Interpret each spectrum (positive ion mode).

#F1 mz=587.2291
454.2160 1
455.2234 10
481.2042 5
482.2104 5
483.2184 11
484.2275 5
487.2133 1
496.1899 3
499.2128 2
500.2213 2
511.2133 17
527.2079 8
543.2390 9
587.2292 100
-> Mass differences fit CO2 to 543.2390, C2H4O2 to 527.2079. C35H31N4O5+; most likely C35H30N4O5 as [M+H]+. No structure assigned. Class: Tetrapyrroles and derivatives. RT = 11.4 min.
Candidates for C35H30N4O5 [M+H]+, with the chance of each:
- C=CC1=C(C)c2cc3[nH]c(c(C=CC(=O)O)c3C)c3c4nc(cc5[nH]c(cc1n2)c(C)c5C=C)C(C)=C4C(=O)C3C(=O)OC (0.44)
- something else (0.56)

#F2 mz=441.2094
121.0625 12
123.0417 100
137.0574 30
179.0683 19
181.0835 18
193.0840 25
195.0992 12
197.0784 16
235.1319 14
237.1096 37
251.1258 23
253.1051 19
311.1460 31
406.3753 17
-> C20H34NaO9+; most likely C20H34O9 as [M+Na]+. No structure assigned. RT = 11.6 min

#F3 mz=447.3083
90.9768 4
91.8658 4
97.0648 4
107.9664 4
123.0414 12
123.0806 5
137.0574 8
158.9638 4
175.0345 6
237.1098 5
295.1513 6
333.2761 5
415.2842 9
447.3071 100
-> Ion formula probably C25H44NaO5+. RT = 11.5 min.
Candidates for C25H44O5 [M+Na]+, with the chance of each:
- CCCCCCCCCC=C1CC(CO)(COC(=O)CC(C(C)C)C(C)C)OC1=O (0.28)
- something else (0.72)

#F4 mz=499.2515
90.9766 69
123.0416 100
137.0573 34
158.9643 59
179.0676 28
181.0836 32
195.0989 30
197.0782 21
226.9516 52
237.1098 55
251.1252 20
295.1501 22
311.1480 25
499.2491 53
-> Ion formula probably C23H40NaO10+. RT = 11.6 min

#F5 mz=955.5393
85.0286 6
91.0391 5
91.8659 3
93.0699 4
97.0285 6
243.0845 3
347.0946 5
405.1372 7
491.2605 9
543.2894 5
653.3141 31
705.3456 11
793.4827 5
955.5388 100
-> Low-mass fragments fit 97.0285 C5H5O2+, 93.0699 C7H9+, 91.0391 C3H7O3+, 85.0286 C4H5O2+. RT = 11.4 min

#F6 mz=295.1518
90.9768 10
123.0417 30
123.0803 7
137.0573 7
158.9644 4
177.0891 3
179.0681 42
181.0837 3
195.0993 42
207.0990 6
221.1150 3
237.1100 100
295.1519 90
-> Ion formula probably C14H24NaO5+. RT = 11.2 min

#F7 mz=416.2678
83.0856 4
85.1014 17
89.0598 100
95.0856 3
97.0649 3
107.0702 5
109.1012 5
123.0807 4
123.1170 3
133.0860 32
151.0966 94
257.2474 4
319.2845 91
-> Tentatively 2-[2-(2-dodecoxyethoxy)ethoxy]ethyl hydrogen sulfate, CCCCCCCCCCCCOCCOCCOCCOS(=O)(=O)O or a related isomer (C18H38O7S, [M+NH4]+). Class: Organic sulfuric acids and derivatives. RT = 11.3 min.
Candidates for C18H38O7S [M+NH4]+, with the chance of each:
- 2-[2-(2-dodecoxyethoxy)ethoxy]ethyl hydrogen sulfate, CCCCCCCCCCCCOCCOCCOCCOS(=O)(=O)O (0.69)
- something else (0.31)

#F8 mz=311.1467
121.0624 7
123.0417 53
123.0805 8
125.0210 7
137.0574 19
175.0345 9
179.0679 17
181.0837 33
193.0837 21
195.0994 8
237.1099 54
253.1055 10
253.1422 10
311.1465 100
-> C14H24NaO6+; most likely C14H24O6 as [M+Na]+. No structure assigned. RT = 11.7 min

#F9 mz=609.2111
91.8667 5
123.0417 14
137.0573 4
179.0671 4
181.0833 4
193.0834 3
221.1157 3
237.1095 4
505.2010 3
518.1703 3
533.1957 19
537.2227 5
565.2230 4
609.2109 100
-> Ion formula probably C35H30N4NaO5+. Another ion of the same compound would help confirm this. RT = 11.4 min

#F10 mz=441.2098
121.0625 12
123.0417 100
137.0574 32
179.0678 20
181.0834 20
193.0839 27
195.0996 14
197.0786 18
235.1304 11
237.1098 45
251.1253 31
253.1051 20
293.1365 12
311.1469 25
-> C20H34NaO9+; most likely C20H34O9 as [M+Na]+. No structure assigned. RT = 12.0 min

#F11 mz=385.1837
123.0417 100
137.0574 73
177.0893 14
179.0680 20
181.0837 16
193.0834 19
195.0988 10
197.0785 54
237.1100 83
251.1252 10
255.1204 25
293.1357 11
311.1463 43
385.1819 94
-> Ion formula probably C17H30NaO8+. RT = 11.3 min

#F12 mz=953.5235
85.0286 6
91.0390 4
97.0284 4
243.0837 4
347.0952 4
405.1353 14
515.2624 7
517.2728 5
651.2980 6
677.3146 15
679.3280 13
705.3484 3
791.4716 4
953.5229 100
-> Mass differences fit C6H10O5 to 791.4716. Low-mass fragments fit 97.0284 C5H5O2+, 91.0390 C3H7O3+, 85.0286 C4H5O2+. RT = 11.3 min

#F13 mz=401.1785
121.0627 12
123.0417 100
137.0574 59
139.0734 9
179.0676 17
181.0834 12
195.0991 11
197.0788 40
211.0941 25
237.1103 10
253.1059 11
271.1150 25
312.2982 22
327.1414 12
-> C17H30NaO9+; most likely C17H30O9 as [M+Na]+. No structure assigned. RT = 11.9 min

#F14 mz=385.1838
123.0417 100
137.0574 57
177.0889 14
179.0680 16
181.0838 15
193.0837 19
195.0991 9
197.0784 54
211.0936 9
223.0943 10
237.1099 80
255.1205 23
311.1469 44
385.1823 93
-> Ion formula probably C17H30NaO8+. RT = 11.6 min

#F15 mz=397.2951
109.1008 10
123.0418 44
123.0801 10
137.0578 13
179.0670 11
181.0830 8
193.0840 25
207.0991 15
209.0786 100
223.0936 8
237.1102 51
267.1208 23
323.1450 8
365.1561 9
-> Ion formula probably C23H41O5+. Another ion of the same compound would help confirm this. Some main peaks are unassigned, so the spectrum may be mixed. RT = 11.2 min

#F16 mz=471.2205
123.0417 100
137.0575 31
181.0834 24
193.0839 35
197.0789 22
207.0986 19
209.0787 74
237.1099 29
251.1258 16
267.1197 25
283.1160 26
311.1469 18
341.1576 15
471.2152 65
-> Formula candidates: C21H36NaO10+ (score 0.39, explains 95%). RT = 12.0 min

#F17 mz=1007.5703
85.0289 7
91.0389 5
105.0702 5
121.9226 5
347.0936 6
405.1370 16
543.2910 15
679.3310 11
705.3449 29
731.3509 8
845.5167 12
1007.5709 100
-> Mass differences fit C6H10O5 to 845.5167. Low-mass fragments fit 105.0702 C8H9+, 91.0389 C3H7O3+, 85.0289 C4H5O2+. RT = 11.6 min

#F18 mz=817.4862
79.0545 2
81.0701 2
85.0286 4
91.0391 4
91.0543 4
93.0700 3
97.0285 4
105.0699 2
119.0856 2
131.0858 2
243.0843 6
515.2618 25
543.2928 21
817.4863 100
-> Low-mass fragments fit 119.0856 C9H11+, 105.0699 C8H9+, 97.0285 C5H5O2+, 93.0700 C7H9+, 91.0543 C7H7+, 91.0391 C3H7O3+, 85.0286 C4H5O2+, 79.0545 C6H7+. RT = 11.7 min

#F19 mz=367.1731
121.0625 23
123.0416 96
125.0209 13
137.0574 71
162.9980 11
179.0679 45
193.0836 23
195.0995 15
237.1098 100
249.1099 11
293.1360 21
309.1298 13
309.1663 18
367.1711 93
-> C17H28NaO7+; most likely C17H28O7 as [M+Na]+. No structure assigned. RT = 11.9 min

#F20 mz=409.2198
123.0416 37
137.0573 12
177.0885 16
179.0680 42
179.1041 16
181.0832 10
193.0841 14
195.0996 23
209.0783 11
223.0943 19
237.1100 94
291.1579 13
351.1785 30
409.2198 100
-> C20H34NaO7+; most likely C20H34O7 as [M+Na]+. No structure assigned. RT = 11.9 min

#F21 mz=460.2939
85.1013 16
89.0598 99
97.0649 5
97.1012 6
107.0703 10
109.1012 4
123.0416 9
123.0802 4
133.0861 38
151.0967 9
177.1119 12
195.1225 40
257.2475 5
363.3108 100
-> [M+NH4]+ of C20H42O8S; probably CCCCCCCCCCCCOCCOCCOCCOCCOS(=O)(=O)O or a near isomer. Class: Organic sulfuric acids and derivatives. RT = 11.3 min.
Candidates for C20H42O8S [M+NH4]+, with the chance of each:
- CCCCCCCCCCCCOCCOCCOCCOCCOS(=O)(=O)O (0.75)
- something else (0.25)

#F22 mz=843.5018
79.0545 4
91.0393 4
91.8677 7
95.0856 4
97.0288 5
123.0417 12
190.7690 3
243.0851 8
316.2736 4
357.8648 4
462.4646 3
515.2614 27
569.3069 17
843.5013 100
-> Low-mass fragments fit 97.0288 C5H5O2+, 95.0856 C7H11+, 91.0393 C3H7O3+, 79.0545 C6H7+. RT = 11.8 min

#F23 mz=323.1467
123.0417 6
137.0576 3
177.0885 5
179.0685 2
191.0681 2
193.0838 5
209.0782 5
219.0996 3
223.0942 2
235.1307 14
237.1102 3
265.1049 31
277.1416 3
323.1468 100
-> Mass differences fit C6H10O4 to 177.0885. C15H24NaO6+; most likely C15H24O6 as [M+Na]+. No structure assigned. RT = 11.6 min

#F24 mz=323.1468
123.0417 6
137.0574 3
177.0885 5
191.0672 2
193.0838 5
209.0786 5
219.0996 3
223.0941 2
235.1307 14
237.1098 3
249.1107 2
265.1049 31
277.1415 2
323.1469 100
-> Mass differences fit C6H10O4 to 177.0885. C15H24NaO6+; most likely C15H24O6 as [M+Na]+. No structure assigned. RT = 12.0 min

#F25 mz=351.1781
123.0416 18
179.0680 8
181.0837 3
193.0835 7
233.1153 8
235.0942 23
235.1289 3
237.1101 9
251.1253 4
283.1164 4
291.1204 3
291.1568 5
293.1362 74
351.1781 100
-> C17H28NaO6+; most likely C17H28O6 as [M+Na]+. No structure assigned. RT = 11.9 min

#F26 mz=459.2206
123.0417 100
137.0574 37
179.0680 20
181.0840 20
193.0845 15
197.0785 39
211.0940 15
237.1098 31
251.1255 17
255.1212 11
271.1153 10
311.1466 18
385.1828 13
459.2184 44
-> Probably not a sample metabolite as such: magnesium adduct ion, MgC16H38N3O8Cl+. RT = 11.6 min

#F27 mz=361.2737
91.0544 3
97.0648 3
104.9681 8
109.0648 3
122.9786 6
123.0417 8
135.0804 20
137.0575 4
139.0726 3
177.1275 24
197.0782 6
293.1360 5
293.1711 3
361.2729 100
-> The ion is C23H37O3+. A better scan would help confirm this. RT = 11.4 min

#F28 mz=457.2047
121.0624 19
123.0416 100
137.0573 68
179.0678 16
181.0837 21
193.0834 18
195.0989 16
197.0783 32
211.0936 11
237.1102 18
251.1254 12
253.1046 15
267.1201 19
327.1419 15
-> C20H34NaO10+; most likely C20H34O10 as [M+Na]+. No structure assigned. RT = 11.9 min

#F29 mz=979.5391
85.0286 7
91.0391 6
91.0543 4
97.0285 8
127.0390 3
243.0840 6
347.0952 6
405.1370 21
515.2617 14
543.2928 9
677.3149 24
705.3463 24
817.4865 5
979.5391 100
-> Mass differences fit C6H10O5 to 817.4865. Low-mass fragments fit 127.0390 C6H7O3+, 97.0285 C5H5O2+, 91.0543 C7H7+, 91.0391 C3H7O3+, 85.0286 C4H5O2+. RT = 11.3 min

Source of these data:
Study organism: Coral
Mass spectrometer: Q Exactive
Material: whole coral
Project: Coral Organelles
